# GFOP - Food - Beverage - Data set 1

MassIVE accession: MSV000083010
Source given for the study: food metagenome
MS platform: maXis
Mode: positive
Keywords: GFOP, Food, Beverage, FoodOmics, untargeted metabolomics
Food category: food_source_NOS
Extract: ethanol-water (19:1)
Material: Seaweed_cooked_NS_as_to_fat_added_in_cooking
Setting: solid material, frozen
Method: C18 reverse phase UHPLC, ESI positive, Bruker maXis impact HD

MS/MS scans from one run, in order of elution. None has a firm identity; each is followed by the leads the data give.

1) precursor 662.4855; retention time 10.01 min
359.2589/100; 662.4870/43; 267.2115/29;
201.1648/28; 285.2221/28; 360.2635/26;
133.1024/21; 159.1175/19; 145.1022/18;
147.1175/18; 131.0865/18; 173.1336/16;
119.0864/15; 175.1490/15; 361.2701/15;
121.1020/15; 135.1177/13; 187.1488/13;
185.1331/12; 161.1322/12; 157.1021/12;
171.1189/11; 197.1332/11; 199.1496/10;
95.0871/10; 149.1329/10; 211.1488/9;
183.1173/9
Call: Low-mass fragments fit 159.1175 C12H15+, 147.1175 C11H15+, 145.1022 C11H13+, 133.1024 C10H13+, 131.0865 C10H11+.

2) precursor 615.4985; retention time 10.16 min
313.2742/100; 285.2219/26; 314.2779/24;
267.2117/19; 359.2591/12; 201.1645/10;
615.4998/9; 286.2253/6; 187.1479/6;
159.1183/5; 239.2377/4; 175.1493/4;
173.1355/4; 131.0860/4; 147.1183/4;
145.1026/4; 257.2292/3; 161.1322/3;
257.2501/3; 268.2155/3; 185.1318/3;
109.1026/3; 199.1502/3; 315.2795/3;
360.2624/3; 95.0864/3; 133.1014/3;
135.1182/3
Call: Assigned ions: 313.2742 C19H37O3+, 285.2219 C20H29O+, 267.2117 C20H27+. Tentative composition C39H67O5+.

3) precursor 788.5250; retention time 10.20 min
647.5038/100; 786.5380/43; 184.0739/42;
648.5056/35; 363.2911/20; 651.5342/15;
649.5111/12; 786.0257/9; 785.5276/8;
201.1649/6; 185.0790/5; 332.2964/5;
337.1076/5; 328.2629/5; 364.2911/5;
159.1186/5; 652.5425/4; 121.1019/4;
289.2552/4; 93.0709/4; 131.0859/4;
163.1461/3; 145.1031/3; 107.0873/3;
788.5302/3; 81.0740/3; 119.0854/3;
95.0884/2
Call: Main product ions: 363.2911 C23H39O3+, 332.2964 C22H38NO+, 201.1649 C15H21+, 184.0739 C5H15NO4P+, 159.1186 C12H15+, 121.1019 C9H13+. Ion formula C45H75NO8P+; adduct and structure open.

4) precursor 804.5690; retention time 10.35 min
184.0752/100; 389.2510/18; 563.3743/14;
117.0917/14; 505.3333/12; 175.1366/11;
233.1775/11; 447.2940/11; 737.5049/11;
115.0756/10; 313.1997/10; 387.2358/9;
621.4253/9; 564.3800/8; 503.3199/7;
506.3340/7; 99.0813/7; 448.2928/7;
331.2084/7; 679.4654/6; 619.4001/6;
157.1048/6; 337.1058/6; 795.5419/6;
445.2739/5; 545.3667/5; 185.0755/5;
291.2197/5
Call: Low-mass fragments fit 117.0917 C6H13O2+, 99.0813 C6H11O+.

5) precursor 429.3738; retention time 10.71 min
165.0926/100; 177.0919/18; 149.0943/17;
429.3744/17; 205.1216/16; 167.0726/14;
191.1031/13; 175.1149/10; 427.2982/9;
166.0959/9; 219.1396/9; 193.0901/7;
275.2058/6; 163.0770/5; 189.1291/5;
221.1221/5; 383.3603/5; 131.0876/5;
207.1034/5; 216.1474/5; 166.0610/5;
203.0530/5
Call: Ion formula C29H49O2+; adduct and structure open. This scan alone may not settle the call. (p = 0.96)

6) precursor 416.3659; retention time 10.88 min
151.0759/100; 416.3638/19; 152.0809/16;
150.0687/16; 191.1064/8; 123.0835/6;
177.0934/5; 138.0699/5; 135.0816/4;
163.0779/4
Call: Tentative formulas, best first: C24H51NO2P+ (51% of fragment height).

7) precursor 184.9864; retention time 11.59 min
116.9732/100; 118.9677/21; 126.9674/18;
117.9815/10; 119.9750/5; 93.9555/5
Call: Likely inorganic or metal-containing ion. (p = 0.80)

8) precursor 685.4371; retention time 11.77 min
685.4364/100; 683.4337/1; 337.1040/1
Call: Ion formula C42H63NaO4P+; adduct and structure open. Another ion of the same compound would help confirm this.

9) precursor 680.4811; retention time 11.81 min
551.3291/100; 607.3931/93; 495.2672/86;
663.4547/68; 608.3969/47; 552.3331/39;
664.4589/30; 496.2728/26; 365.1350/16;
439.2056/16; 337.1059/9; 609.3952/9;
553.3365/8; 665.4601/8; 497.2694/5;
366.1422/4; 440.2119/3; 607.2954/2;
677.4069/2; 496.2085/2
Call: Losses from the precursor: NH3 to 663.4547. Fragments: 663.4547 C42H64O4P+, 607.3931 C38H56O4P+, 551.3291 C34H48O4P+, 495.2672 C30H40O4P+. [M+NH4]+ of C42H63O4P, probably Tris(2,4-di-tert-butylphenyl)phosphate, CC(C)(C)c1ccc(OP(=O)(Oc2ccc(C(C)(C)C)cc2C(C)(C)C)Oc2ccc(C(C)(C)C)cc2C(C)(C)C)c(C(C)(C)C)c1. Likely class: Organic phosphoric acids and derivatives. (p = 0.80).
Ranked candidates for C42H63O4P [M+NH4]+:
- Tris(2,4-di-tert-butylphenyl)phosphate, CC(C)(C)c1ccc(OP(=O)(Oc2ccc(C(C)(C)C)cc2C(C)(C)C)Oc2ccc(C(C)(C)C)cc2C(C)(C)C)c(C(C)(C)C)c1, p=0.80
- none of these, p=0.20

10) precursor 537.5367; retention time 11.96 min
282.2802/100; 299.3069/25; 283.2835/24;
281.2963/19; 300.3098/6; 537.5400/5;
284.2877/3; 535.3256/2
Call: Assigned ions: 299.3069 C18H39N2O+, 282.2802 C18H36NO+, 281.2963 C18H37N2+. [M+H]+ of C34H68N2O2; a weak lead is N-[2-(hexadecanoylamino)ethyl]hexadecanamide, CCCCCCCCCCCCCCCC(=O)NCCNC(=O)CCCCCCCCCCCCCCC or something close to it. (p = 0.68).
Ranked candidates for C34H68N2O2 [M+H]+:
- N-[2-(hexadecanoylamino)ethyl]hexadecanamide, CCCCCCCCCCCCCCCC(=O)NCCNC(=O)CCCCCCCCCCCCCCC, p=0.68
- none of these, p=0.32

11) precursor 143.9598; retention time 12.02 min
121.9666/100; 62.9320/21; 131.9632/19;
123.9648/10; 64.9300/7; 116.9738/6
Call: Likely inorganic or metal-containing ion. (p = 0.80)

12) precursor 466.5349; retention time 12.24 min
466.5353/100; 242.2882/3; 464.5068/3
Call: Tentative composition C32H68N+. This scan alone may not settle the call.

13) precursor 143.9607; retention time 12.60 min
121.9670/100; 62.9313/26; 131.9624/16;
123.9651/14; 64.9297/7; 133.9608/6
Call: Likely inorganic or metal-containing ion. (p = 0.80)

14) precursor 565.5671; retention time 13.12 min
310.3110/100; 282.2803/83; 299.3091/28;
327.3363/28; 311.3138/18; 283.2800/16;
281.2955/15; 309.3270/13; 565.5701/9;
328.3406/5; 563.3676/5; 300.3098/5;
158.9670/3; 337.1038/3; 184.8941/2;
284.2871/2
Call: Tentative composition C36H73N2O2+. The call may need more than this one scan. (p = 0.83).
Ranked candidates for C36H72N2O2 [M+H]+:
- N-[2-(hexadecanoylamino)ethyl]octadecanamide, CCCCCCCCCCCCCCCCCC(=O)NCCNC(=O)CCCCCCCCCCCCCCC, p=0.11
- CCCCCCCCCCCCCCCC(=O)NCCN(CC)C(=O)CCCCCCCCCCCCCCC (in silico), p=0.05
- none of these, p=0.84

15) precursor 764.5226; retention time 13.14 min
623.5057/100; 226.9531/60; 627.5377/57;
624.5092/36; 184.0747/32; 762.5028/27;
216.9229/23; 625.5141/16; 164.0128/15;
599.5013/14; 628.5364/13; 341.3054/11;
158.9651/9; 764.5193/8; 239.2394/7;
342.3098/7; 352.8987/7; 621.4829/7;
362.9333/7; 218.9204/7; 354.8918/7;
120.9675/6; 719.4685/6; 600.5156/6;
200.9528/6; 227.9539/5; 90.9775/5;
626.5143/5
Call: Losses from the precursor: C2H8NO4P to 623.5057. Peaks explained: 628.5364 C40H70NO4+, 627.5377 C41H71O4+, 184.0747 C5H15NO4P+. Ion formula C43H75NO8P+; adduct and structure open.
